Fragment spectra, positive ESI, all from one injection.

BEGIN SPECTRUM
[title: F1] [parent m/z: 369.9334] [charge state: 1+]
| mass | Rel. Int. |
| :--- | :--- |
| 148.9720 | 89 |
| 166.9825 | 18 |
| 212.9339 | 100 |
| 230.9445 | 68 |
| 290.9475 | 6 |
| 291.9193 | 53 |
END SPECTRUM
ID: Likely inorganic or metal-containing ion. (p = 0.80). Elutes at 0.3 min.

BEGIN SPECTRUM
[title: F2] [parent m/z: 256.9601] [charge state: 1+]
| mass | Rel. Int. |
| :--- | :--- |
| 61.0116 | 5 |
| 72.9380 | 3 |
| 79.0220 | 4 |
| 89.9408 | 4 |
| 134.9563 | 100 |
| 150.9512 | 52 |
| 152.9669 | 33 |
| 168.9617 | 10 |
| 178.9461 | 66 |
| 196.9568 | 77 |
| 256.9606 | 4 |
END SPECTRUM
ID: Likely inorganic or metal-containing ion. (p = 0.80). Elutes at 0.3 min.

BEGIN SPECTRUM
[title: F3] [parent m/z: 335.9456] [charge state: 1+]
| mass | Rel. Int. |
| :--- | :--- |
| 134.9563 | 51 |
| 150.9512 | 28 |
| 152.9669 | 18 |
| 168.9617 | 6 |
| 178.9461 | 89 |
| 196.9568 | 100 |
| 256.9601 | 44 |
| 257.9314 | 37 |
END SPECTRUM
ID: Likely inorganic or metal-containing ion. (p = 0.80). Elutes at 0.3 min.

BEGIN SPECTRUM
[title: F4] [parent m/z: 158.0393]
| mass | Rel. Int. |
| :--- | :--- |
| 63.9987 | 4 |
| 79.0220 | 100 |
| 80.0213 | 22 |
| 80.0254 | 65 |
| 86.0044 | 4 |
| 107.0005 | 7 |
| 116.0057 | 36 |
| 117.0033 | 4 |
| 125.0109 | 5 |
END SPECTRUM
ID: Best ion formula, uncertain: C4H13O2S2+. What was isolated is the M+1 isotope of that ion. Elutes at 0.3 min.

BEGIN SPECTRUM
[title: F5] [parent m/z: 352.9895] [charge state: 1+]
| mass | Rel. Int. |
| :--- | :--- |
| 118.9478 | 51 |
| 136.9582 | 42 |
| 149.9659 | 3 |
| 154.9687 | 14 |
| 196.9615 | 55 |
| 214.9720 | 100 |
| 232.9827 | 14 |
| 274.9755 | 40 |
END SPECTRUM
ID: Likely inorganic or metal-containing ion. (p = 0.80). Elutes at 0.3 min.

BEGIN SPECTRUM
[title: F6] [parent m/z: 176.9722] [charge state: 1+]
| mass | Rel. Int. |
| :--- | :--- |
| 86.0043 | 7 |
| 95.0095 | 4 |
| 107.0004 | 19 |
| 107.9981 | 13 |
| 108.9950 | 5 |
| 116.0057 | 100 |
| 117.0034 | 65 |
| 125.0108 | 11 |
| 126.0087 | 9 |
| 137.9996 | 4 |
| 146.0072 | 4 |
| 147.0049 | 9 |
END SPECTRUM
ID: Likely inorganic or metal-containing ion. This scan alone may not settle the call. (p = 0.78). Elutes at 0.2 min.

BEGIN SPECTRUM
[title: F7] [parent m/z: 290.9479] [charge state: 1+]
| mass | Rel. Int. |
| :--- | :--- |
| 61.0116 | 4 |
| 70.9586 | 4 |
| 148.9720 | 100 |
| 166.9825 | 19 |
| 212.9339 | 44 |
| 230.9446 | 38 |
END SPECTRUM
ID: Likely inorganic or metal-containing ion. (p = 0.80). Elutes at 0.4 min.

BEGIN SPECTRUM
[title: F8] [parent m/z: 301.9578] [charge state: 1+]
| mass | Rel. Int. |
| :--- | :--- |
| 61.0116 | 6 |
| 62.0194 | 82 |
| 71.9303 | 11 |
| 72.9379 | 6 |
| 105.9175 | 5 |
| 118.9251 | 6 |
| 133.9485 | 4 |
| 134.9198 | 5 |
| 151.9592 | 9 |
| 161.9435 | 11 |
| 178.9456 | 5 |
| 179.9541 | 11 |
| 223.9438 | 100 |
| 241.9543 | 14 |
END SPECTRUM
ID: Likely inorganic or metal-containing ion. (p = 0.80). Elutes at 0.3 min.

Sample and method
Organism: Tabernaemontana crassa
MS platform: Q Exactive
Preparation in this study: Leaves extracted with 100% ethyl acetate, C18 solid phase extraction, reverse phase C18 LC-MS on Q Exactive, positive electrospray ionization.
This injection: material: leaves; extract: ethyl acetate (100%); method: Q Exactive, reverse phase C18, ESI positive
Study: sdiv ecometabolomics toydataset
